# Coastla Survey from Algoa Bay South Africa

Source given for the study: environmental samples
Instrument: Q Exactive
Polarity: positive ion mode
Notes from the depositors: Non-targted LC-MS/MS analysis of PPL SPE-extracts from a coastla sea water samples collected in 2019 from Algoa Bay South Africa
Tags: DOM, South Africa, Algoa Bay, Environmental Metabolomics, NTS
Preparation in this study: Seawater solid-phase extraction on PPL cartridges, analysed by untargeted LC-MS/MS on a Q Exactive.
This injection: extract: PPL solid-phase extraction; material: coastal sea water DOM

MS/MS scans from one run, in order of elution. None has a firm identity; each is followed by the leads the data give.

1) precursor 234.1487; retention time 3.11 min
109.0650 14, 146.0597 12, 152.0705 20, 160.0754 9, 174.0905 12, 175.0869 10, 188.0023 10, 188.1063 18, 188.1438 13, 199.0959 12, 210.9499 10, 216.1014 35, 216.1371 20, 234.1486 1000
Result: Composition C14H20NO2+; not identified further.
Peaks: 109.0650 = C7H9O+; 146.0597 = C9H8NO+; 152.0705 = C8H10NO2+; 160.0754 = C10H10NO+; 188.1438 = C13H18N+; 234.1486 = C14H20NO2+ (precursor)

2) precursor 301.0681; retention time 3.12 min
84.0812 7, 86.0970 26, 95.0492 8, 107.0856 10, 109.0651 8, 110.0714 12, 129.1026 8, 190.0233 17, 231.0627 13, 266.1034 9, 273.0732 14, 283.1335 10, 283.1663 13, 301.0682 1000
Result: Precursor loses CO to 273.0732. Fragments with one fitting formula: 129.1026 C6H13N2O+, 110.0714 C5H8N3+, 109.0651 C7H9O+, 107.0856 C8H11+, 95.0492 C6H7O+, 86.0970 C5H12N+, 84.0812 C5H10N+.

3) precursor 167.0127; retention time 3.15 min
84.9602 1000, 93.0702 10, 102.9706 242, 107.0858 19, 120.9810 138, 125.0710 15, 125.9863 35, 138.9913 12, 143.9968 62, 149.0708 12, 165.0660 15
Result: Reads as inorganic or metal-containing ion.

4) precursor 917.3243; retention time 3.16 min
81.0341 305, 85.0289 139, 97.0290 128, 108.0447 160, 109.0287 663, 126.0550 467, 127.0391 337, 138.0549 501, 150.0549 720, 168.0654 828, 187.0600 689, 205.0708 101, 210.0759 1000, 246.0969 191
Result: Ion C36H57N2O25+, likely [M+H]+ of C36H56N2O25; structure open.
Peaks: 81.0341 = C5H5O+; 85.0289 = C4H5O2+; 97.0290 = C5H5O2+; 108.0447 = C6H6NO+; 109.0287 = C6H5O2+; 126.0550 = C6H8NO2+; 127.0391 = C6H7O3+; 138.0549 = C7H8NO2+; 150.0549 = C8H8NO2+; 168.0654 = C8H10NO3+; 187.0600 = C8H11O5+; 205.0708 = C8H13O6+; 210.0759 = C10H12NO4+; 246.0969 = C10H16NO6+

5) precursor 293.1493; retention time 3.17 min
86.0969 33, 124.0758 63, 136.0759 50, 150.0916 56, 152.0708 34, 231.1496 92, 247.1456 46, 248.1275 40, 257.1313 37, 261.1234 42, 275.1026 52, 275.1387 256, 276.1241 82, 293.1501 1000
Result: Composition C15H21N2O4+; not identified further.
Peaks: 86.0969 = C5H12N+; 124.0758 = C7H10NO+; 136.0759 = C8H10NO+; 150.0916 = C9H12NO+; 152.0708 = C8H10NO2+; 231.1496 = C14H19N2O+; 247.1456 = C14H19N2O2+; 261.1234 = C14H17N2O3+; 276.1241 = C15H18NO4+; 293.1501 = C15H21N2O4+ (precursor)

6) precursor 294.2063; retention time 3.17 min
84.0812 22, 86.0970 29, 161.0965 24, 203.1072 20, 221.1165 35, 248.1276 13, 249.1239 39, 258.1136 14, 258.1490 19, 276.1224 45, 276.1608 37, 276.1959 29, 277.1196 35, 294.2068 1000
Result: Ion C17H28NO3+, likely [M+H]+ of C17H27NO3; structure open.

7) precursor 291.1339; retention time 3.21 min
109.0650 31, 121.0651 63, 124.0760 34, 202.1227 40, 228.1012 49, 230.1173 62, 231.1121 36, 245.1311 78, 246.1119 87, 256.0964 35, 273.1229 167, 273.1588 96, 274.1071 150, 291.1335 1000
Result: Composition C15H19N2O4+; not identified further.
Peaks: 109.0650 = C7H9O+; 121.0651 = C8H9O+; 124.0760 = C7H10NO+; 202.1227 = C13H16NO+; 230.1173 = C14H16NO2+; 274.1071 = C15H16NO4+; 291.1335 = C15H19N2O4+ (precursor)

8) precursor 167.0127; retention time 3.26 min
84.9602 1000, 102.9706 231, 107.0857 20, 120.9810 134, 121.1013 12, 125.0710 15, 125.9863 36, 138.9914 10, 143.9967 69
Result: Reads as inorganic or metal-containing ion.
